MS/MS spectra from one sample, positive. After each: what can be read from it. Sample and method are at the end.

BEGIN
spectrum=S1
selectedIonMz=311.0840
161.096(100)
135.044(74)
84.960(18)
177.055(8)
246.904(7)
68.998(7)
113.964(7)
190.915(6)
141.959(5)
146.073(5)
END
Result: Candidate ion formulas, none certain: C18H16O3P+, score 0.42; C19H16ClO2+, score 0.13. Observed at 736 s.

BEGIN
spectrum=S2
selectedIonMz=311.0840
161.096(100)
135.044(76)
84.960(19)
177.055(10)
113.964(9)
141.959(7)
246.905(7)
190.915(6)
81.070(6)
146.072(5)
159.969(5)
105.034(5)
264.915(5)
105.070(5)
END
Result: Candidate ion formulas, none certain: C18H16O3P+, score 0.57; C19H16ClO2+, score 0.15. The first would be C18H15O3P as [M+H]+. Assuming C18H16O3P+: peaks explained: 105.070 C8H9+, 81.070 C6H9+. Observed at 735 s.

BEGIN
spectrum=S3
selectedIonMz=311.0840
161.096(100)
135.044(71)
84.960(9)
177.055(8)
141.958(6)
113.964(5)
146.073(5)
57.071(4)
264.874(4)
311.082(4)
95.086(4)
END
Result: Candidate ion formulas, none certain: C18H16O3P+, score 0.73; C19H16ClO2+, score 0.22. The first would be C18H15O3P as [M+H]+. Observed at 737 s.

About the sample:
Source given for the study: chemicals
Instrument: Q Exactive Plus
Preparation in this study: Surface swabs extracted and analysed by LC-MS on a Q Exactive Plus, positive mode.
Sample metadata: method: positive mode, Q Exactive Plus; door handle site: A; setting: door handle; material: surface swab
Title: 06242021-swab-project- -run-by
